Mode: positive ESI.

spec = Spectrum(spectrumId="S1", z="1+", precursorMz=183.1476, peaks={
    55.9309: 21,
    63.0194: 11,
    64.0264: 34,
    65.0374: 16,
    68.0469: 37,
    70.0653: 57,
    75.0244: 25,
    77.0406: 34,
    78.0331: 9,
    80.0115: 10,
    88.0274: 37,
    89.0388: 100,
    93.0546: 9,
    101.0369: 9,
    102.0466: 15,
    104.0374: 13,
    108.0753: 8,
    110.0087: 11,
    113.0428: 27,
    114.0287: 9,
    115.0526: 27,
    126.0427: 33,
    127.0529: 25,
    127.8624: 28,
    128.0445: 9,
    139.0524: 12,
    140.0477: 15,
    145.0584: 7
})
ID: Tentative composition C10H19N2O+. This scan alone may not settle the call. Some main peaks are unassigned, so the spectrum may be mixed. Eluted at 73 s.

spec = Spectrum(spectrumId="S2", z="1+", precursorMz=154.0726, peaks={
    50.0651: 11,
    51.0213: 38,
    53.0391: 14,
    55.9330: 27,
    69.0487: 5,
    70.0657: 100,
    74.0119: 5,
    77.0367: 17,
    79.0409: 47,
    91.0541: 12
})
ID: Mass differences fit C2H5NO2 to 79.0409. Eluted at 75 s.

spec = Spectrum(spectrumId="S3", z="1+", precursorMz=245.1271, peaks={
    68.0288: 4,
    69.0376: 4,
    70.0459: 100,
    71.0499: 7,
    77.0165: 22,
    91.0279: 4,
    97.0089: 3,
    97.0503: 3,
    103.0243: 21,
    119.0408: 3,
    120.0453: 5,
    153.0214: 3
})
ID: Tentative composition C14H17N2O2+. This scan alone may not settle the call. Some main peaks are unassigned, so the spectrum may be mixed. Eluted at 75 s.

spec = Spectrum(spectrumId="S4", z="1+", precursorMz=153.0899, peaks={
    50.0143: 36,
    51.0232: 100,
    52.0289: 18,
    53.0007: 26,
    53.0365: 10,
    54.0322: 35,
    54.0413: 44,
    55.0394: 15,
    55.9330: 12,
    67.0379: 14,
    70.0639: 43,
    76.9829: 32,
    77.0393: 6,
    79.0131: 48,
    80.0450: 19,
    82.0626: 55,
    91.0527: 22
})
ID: Low-mass fragments fit 51.0232 C4H3+. Eluted at 79 s.

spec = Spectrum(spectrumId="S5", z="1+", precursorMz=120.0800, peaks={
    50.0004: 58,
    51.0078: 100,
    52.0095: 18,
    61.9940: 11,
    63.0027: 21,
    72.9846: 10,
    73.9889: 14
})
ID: Tentative composition C8H10N+. This scan alone may not settle the call. Some main peaks are unassigned, so the spectrum may be mixed. Eluted at 80 s.

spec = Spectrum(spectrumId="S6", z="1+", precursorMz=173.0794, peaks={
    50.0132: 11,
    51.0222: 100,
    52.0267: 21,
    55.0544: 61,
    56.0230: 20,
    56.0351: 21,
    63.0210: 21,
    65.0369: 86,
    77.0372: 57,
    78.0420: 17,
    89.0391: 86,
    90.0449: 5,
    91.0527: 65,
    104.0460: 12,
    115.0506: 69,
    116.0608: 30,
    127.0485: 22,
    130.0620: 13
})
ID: C8H13O4+; most likely C8H12O4 as [M+H]+. No structure assigned. This scan alone may not settle the call. Eluted at 83 s.
Structure candidates for C8H12O4 [M+H]+, most likely first: 0.19 1,4-Cyclohexanedicarboxylic acid, O=C(O)C1CCC(C(=O)O)CC1; 0.04 O=C1CC2C(CC(O)C2CO)O1; 0.77 not listed
Peak formulas, by exact mass: 91.0527: C7H7+ loss of CH6O4; 89.0391: C7H5+ loss of CH8O4; 77.0372: C6H5+ loss of C2H8O4; 65.0369: C5H5+; 55.0544: C4H7+; 51.0222: C4H3+

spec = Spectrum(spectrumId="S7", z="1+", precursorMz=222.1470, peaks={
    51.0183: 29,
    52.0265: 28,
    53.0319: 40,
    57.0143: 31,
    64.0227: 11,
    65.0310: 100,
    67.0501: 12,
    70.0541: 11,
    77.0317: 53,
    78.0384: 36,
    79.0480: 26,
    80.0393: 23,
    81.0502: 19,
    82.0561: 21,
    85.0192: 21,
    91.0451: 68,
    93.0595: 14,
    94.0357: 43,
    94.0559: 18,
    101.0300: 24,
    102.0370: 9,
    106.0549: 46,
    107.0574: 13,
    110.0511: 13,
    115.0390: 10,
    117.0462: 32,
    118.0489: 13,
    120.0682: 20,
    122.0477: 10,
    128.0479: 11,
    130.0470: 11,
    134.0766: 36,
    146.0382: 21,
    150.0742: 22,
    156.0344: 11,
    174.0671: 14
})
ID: Ion formula C13H20NO2+; adduct and structure open. This scan alone may not settle the call. Some main peaks are unassigned, so the spectrum may be mixed. Eluted at 85 s.

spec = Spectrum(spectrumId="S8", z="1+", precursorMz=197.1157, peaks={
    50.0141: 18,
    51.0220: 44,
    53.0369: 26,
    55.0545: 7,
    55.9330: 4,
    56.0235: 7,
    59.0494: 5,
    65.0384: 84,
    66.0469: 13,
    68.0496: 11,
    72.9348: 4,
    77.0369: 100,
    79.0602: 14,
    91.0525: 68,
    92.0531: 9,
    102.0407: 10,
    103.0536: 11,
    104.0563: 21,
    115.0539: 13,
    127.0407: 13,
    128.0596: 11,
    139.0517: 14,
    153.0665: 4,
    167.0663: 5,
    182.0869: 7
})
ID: C11H17O3+; most likely C11H16O3 as [M+H]+. No structure assigned. Eluted at 85 s.
Peak formulas, by exact mass: 115.0539: C9H7+ loss of C2H10O3; 103.0536: C8H7+ loss of C3H10O3; 91.0525: C7H7+; 77.0369: C6H5+; 65.0384: C5H5+; 59.0494: C3H7O+; 55.0545: C4H7+; 53.0369: C4H5+; 51.0220: C4H3+

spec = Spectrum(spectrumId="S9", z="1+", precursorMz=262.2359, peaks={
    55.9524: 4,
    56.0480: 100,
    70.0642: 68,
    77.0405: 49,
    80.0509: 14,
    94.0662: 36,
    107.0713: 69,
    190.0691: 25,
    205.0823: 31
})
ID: C14H32NO3+; most likely C14H31NO3 as [M+H]+. No structure assigned. This scan alone may not settle the call. Eluted at 86 s.
Peak formulas, by exact mass: 107.0713: C4H11O3+; 94.0662: C6H8N+; 70.0642: C4H8N+; 56.0480: C3H6N+

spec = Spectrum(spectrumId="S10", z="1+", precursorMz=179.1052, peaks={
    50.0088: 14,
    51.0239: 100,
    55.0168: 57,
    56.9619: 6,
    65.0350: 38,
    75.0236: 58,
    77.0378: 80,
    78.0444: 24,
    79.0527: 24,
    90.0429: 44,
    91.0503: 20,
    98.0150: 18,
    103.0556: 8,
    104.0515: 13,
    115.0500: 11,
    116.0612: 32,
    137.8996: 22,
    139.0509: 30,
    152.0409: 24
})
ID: C11H15O2+; most likely C11H14O2 as [M+H]+. No structure assigned. Eluted at 88 s.
Structure candidates for C11H14O2 [M+H]+, most likely first: 0.13 Isopropyl phenylacetate, CC(C)OC(=O)Cc1ccccc1; 0.05 tert-Butyl benzoate, CC(C)(C)OC(=O)c1ccccc1; 0.04 Propyl phenylacetate, CCCOC(=O)Cc1ccccc1; 0.78 not listed
Peak formulas, by exact mass: 79.0527: C6H7+; 77.0378: C6H5+; 55.0168: C3H3O+; 51.0239: C4H3+

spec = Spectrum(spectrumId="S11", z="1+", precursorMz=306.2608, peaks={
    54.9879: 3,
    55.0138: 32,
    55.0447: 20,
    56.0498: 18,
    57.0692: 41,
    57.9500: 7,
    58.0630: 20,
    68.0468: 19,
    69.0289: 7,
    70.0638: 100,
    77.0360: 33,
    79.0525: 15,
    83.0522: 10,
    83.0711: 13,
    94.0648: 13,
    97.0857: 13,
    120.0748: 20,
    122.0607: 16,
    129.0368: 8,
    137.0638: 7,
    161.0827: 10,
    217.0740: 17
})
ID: Ion formula C16H36NO4+; adduct and structure open. This scan alone may not settle the call. Eluted at 88 s.
Peak formulas, by exact mass: 94.0648: C6H8N+; 79.0525: C6H7+; 70.0638: C4H8N+; 57.0692: C4H9+; 56.0498: C3H6N+

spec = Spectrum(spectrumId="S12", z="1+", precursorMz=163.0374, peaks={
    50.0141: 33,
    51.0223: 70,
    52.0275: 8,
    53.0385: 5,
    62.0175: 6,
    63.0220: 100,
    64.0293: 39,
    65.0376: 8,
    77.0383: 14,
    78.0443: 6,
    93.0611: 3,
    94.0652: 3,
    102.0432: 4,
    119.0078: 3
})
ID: Tentative composition C9H7O3+. Eluted at 89 s.
Peak formulas, by exact mass: 77.0383: C6H5+ loss of C3H2O3; 65.0376: C5H5+ loss of C4H2O3; 63.0220: C5H3+; 51.0223: C4H3+

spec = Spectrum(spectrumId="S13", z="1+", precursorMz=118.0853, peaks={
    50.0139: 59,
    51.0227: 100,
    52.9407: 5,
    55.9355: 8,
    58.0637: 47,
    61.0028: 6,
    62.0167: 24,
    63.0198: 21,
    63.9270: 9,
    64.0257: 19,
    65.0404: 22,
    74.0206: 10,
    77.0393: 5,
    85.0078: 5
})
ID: Ion formula C5H12NO2+; adduct and structure open. This scan alone may not settle the call. Eluted at 90 s.
Peak formulas, by exact mass: 58.0637: C3H8N+ loss of C2H4O2; 51.0227: C4H3+ loss of CH9NO2

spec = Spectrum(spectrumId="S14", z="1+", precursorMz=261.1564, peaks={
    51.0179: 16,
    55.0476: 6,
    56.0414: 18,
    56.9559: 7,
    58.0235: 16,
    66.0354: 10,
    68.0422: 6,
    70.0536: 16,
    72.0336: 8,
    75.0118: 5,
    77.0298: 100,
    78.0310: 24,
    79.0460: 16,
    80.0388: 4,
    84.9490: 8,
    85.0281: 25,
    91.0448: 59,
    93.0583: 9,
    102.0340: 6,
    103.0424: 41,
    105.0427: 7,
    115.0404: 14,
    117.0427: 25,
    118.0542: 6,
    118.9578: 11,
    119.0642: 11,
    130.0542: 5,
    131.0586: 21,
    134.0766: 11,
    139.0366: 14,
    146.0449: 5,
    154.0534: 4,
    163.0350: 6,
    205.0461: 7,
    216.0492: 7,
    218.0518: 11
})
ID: Tentative composition C15H21N2O2+. This scan alone may not settle the call. Some main peaks are unassigned, so the spectrum may be mixed. Eluted at 91 s.

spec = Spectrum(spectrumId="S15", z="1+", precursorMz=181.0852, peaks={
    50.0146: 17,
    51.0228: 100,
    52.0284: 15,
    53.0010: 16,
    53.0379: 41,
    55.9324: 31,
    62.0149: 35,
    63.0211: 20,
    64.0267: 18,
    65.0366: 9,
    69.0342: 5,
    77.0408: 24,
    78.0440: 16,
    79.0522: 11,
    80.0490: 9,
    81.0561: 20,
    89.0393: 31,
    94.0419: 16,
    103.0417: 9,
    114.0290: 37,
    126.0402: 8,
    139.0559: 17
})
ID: C10H13O3+; most likely C10H12O3 as [M+H]+. No structure assigned. Eluted at 94 s.
Structure candidates for C10H12O3 [M+H]+, most likely first: 0.36 Anisyl acetate, COc1ccc(COC(C)=O)cc1; 0.05 4-Ethoxy-3-methoxybenzaldehyde, CCOc1ccc(C=O)cc1OC; 0.59 not listed
Peak formulas, by exact mass: 89.0393: C7H5+ loss of C3H8O3; 69.0342: C4H5O+; 53.0379: C4H5+; 53.0010: C3HO+; 51.0228: C4H3+

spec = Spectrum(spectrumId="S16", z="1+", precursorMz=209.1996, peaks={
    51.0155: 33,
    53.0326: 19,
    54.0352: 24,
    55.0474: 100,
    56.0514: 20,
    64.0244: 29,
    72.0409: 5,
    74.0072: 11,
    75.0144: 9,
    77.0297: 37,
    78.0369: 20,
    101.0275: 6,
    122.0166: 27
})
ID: Tentative composition C13H25N2+. This scan alone may not settle the call. Some main peaks are unassigned, so the spectrum may be mixed. Eluted at 96 s.

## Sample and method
Source: Antarctic bacteria
Mass spectrometer: Agilent QTOF
Preparation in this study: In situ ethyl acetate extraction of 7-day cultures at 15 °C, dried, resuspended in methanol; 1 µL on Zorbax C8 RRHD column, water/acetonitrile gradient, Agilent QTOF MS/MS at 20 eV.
Treatment: lipopolysaccharide (LPS)
Medium: CGA
Study: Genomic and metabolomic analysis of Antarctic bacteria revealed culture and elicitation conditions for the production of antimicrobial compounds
